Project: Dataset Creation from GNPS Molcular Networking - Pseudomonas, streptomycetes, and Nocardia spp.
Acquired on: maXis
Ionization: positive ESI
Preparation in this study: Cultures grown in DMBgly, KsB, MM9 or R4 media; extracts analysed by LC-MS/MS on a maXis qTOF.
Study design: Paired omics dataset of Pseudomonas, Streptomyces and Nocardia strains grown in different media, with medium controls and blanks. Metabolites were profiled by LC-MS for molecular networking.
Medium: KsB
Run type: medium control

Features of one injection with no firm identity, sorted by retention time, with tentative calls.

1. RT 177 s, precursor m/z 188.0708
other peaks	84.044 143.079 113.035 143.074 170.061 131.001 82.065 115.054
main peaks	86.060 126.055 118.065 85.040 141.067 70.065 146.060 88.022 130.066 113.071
Best ion formula, uncertain: C11H10NO2+.

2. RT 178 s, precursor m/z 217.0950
main peaks	155.082 [C7H11N2O2+ loss of C3H3Na] 211.039 109.076 [C6H9N2+] 86.097 [C5H12N+] 86.060 [C4H8NO+] 215.119 131.002 70.065 [C4H8N+] 184.112 193.030 202.123 156.066 [C8H9N2Na+•] 112.991 81.034 [C5H5O+] 82.066 [C5H8N+] 98.060 [C5H8NO+] 84.045 [C4H6NO+] 84.960
Tentatively O=C1C2CCCN2C(=O)C2CCCN12 or a related isomer (C10H14N2O2, [M+Na]+). This ion alone may not settle the call.

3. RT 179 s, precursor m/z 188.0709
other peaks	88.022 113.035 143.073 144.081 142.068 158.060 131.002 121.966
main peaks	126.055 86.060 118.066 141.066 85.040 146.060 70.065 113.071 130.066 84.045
Best ion formula, uncertain: C11H10NO2+.

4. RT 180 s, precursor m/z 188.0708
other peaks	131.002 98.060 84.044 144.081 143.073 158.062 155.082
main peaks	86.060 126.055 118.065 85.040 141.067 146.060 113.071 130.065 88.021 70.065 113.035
Best ion formula, uncertain: C11H10NO2+.

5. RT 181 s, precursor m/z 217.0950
other peaks	82.982 184.112 84.081 [C5H10N+] 100.991 156.084
main peaks	155.082 [C7H11N2O2+ loss of C3H3Na] 131.002 70.065 [C4H8N+] 86.096 [C5H12N+] 109.076 [C6H9N2+] 202.123 149.014 215.119 74.060 [C3H8NO+] 56.965 86.060 [C4H8NO+] 211.039 119.074 [C8H9N+•]
Best ion formula, uncertain: C10H14N2NaO2+. This ion alone may not settle the call.

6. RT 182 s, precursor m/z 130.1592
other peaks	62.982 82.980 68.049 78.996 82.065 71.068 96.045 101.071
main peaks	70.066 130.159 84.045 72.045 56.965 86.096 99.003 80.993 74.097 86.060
Best ion formula, uncertain: C8H20N+. Some main peaks are unassigned, so the spectrum may be mixed.

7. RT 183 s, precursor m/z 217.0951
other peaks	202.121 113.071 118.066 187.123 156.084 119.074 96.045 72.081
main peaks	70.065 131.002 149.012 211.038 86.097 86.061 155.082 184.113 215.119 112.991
Low-mass fragments fit 155.082 C7H11N2O2+, 118.066 C8H8N+, 113.071 C5H9N2O+, 96.045 C5H6NO+, 86.097 C5H12N+, 86.061 C4H8NO+, 72.081 C4H10N+, 70.065 C4H8N+. Often a marker: 86.097 (leucine or isoleucine immonium), 70.065 (proline immonium); isomers are possible.

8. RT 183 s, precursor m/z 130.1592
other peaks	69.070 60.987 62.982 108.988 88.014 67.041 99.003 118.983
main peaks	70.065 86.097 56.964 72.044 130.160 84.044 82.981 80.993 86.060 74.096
Composition C8H20N+; not identified further. Some main peaks are unassigned, so the spectrum may be mixed.

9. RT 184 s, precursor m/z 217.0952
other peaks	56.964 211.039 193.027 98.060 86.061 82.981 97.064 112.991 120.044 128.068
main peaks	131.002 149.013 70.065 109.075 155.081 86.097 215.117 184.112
Low-mass fragments fit 86.097 C5H12N+, 86.061 C4H8NO+, 70.065 C4H8N+. Often a marker: 86.097 (leucine or isoleucine immonium), 70.065 (proline immonium); isomers are possible.

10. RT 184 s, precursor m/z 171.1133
other peaks	86.097 [C5H12N+ loss of C3H3NO2] 86.060 [C4H8NO+ loss of C4H7NO] 98.097 [C6H12N+ loss of C2H3NO2] 96.081 [C6H10N+ loss of C2H5NO2] 69.070 [C5H9+] 169.098 126.055 [C6H8NO2+ loss of C2H7N] 71.069 97.065 [C6H9O+ loss of C2H6N2O] 126.091 [C7H12NO+ loss of CH3NO]
main peaks	70.065 [C4H8N+] 72.081 [C4H10N+ loss of C4H5NO2] 72.044 [C3H6NO+ loss of C5H9NO] 98.060 [C5H8NO+ loss of C3H7NO]
Likely formula C8H14N2O2 ([M+H]+, ion C8H15N2O2+).

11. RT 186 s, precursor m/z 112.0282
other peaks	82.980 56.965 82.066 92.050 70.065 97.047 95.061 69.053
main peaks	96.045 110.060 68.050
Not annotated.

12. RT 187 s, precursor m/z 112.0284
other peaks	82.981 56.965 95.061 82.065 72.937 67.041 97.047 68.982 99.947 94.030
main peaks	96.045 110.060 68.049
Unknown.

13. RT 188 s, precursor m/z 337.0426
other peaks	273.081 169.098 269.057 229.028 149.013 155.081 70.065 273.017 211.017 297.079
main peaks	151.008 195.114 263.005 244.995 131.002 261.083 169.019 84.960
Low-mass fragments fit 70.065 C4H8N+.

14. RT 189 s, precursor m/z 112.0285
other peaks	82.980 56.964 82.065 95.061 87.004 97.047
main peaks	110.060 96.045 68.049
Unassigned.

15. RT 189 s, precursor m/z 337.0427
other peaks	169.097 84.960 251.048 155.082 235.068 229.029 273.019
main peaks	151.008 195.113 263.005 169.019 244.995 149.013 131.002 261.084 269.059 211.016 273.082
Low-mass fragments fit 155.082 C7H11N2O2+.
